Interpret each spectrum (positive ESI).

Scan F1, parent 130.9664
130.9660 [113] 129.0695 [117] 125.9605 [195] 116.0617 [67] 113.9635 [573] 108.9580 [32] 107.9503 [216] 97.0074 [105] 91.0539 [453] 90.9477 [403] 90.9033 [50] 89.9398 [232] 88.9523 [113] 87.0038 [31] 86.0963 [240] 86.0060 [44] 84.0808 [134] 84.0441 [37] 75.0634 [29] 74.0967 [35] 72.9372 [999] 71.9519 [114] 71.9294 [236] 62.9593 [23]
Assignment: Likely inorganic or metal-containing ion. Estimated probability 0.80. Elutes at 3.0 min.

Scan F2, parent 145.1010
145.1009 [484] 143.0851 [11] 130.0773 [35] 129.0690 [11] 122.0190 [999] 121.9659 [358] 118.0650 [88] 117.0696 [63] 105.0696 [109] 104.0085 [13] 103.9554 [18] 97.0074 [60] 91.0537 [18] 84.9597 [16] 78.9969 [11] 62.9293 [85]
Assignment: The ion is C11H13+. Possibly formed in the source. Much of the strong signal is not assigned to this ion. Elutes at 3.0 min.

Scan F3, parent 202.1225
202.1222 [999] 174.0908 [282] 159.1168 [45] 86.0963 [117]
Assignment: Ion C13H16NO+, likely [M+H]+ of C13H15NO; structure open. Estimated probability 0.89. Elutes at 3.0 min.

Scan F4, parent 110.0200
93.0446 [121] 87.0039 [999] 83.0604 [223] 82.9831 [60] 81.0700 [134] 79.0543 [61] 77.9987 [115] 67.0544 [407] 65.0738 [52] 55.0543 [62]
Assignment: Probably not a sample metabolite as such: magnesium adduct ion, MgC2H4N3O+. This scan alone may not settle the call. Estimated probability 0.90. Elutes at 3.1 min.

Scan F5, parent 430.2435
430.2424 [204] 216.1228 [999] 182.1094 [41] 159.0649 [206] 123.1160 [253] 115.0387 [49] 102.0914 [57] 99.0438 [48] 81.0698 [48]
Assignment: [M+H]+ of C21H35NO8, probably COC(=O)CCC(=O)OCCN1C(C)(C)CC(OC(=O)CCC(=O)OC)CC1(C)C. Likely class: Carboxylic acids and derivatives. Estimated probability 0.77. Elutes at 3.1 min.
Candidates for C21H35NO8 [M+H]+, with the chance of each: COC(=O)CCC(=O)OCCN1C(C)(C)CC(OC(=O)CCC(=O)OC)CC1(C)C, p=0.77 | not listed, p=0.23

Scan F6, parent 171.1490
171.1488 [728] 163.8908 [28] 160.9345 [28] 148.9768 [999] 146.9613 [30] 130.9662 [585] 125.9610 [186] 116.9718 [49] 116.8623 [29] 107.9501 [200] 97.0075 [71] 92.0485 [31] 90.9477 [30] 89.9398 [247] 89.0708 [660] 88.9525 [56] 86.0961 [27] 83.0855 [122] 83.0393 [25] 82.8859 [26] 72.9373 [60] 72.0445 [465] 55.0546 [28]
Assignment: Best ion formula, uncertain: C9H19N2O+. Much of the strong signal is not assigned to this ion. Elutes at 3.2 min.

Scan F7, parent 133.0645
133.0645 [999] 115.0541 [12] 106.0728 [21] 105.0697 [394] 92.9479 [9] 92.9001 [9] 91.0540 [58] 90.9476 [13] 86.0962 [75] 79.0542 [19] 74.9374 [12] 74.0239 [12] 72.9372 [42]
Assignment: Mass differences fit CO to 105.0697, C2H2O to 91.0540. Small ions: 105.0697 C8H9+, 91.0540 C7H7+, 86.0962 C5H12N+. Elutes at 3.3 min.

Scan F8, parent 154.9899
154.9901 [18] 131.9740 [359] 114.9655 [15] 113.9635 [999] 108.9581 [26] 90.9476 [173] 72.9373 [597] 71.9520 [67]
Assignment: Likely inorganic or metal-containing ion. Estimated probability 0.80. Elutes at 3.3 min.

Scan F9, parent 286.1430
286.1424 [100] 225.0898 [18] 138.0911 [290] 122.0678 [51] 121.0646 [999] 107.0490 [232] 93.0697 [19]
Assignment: [M+H]+ of C17H19NO3, probably 3-(4-hydroxyphenyl)-N-[2-(4-hydroxyphenyl)ethyl]propanamide, O=C(CCc1ccc(O)cc1)NCCc1ccc(O)cc1. Likely class: Phenols. Estimated probability 0.72. Elutes at 3.3 min.
Candidates for C17H19NO3 [M+H]+, with the chance of each: 3-(4-hydroxyphenyl)-N-[2-(4-hydroxyphenyl)ethyl]propanamide, O=C(CCc1ccc(O)cc1)NCCc1ccc(O)cc1, p=0.72 | not listed, p=0.28

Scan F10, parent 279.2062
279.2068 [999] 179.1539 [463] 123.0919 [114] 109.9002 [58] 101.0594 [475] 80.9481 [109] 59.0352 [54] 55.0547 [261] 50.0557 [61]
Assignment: Best ion formula, uncertain: C16H27N2O2+. Estimated probability 0.87. Elutes at 3.3 min.

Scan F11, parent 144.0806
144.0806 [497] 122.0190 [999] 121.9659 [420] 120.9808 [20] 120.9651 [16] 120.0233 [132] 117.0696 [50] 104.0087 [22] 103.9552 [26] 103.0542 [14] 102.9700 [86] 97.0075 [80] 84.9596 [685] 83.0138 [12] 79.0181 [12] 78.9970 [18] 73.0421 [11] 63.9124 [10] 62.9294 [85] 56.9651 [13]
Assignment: The ion is C10H10N+. Possibly formed in the source. Much of the strong signal is not assigned to this ion. Elutes at 3.3 min.

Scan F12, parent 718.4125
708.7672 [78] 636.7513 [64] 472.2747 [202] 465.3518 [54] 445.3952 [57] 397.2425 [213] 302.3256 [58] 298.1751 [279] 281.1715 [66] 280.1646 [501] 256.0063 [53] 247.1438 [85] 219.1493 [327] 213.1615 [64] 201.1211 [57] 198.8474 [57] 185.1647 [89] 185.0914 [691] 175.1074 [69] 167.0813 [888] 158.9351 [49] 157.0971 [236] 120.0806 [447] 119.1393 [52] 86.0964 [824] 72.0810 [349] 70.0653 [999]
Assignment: Ion C35H56N7O9+, likely [M+H]+ of C35H55N7O9; structure open. Estimated probability 0.72. Elutes at 3.3 min.

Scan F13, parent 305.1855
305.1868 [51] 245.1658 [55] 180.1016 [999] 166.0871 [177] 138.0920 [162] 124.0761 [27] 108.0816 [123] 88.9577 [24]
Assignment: Ion C17H25N2O3+, likely [M+H]+ of C17H24N2O3; structure open. This scan alone may not settle the call. Estimated probability 0.72. Elutes at 3.4 min.

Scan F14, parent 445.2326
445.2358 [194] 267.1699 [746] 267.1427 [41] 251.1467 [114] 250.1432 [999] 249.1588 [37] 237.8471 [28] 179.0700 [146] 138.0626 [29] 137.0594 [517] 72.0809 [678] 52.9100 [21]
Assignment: [M+H]+ of C24H32N2O6; best candidate, uncertain: JBIR-94, COc1cc(CCC(=O)NCCCCNC(=O)CCc2ccc(O)c(OC)c2)ccc1O. Likely class: Phenols. Estimated probability 0.70. Elutes at 3.4 min.
Candidates for C24H32N2O6 [M+H]+, with the chance of each: JBIR-94, COc1cc(CCC(=O)NCCCCNC(=O)CCc2ccc(O)c(OC)c2)ccc1O, p=0.70 | not listed, p=0.30

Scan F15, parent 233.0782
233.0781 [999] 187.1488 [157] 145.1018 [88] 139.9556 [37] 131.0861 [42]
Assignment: The ion is C11H14NaO4+. This scan alone may not settle the call. Elutes at 3.4 min.

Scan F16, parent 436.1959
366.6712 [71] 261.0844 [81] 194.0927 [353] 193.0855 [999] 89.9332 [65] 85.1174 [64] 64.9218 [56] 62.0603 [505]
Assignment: Candidate ion formulas, none certain: C22H30NO8+ (score 0.68, explains 72%). Small ions: 62.0603 C2H8NO+. Elutes at 3.4 min.

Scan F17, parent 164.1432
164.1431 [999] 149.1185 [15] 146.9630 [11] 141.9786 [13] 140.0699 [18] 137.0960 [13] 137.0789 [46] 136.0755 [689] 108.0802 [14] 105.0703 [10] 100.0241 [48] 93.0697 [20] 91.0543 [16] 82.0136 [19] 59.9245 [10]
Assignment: The ion is C11H18N+. Elutes at 3.4 min.

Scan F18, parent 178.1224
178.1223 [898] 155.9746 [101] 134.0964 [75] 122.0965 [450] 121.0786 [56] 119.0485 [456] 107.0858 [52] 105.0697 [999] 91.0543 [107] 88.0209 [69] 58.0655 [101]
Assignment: [M+H]+ of C11H15NO, probably N-Phenethylpropionamide, CCC(=O)NCCc1ccccc1. Likely class: Benzene and substituted derivatives. Estimated probability 0.75. Elutes at 3.5 min.
Candidates for C11H15NO [M+H]+, with the chance of each: N-Phenethylpropionamide, CCC(=O)NCCc1ccccc1, p=0.75 | not listed, p=0.25

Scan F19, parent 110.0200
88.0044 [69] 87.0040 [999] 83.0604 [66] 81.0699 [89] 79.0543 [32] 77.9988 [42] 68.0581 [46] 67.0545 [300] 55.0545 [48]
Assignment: Probably not a sample metabolite as such: magnesium adduct ion, MgC2H4N3O+. This scan alone may not settle the call. Estimated probability 0.90. Elutes at 3.5 min.

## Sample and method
Source: Rattus
Acquired on: Q Exactive
Preparation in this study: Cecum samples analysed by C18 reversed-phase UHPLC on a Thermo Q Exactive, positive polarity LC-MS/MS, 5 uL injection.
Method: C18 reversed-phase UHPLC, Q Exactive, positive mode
Material: cecum
Project: SEED - Rat Cecum
Tags: SEED, CMI, rat, cecum
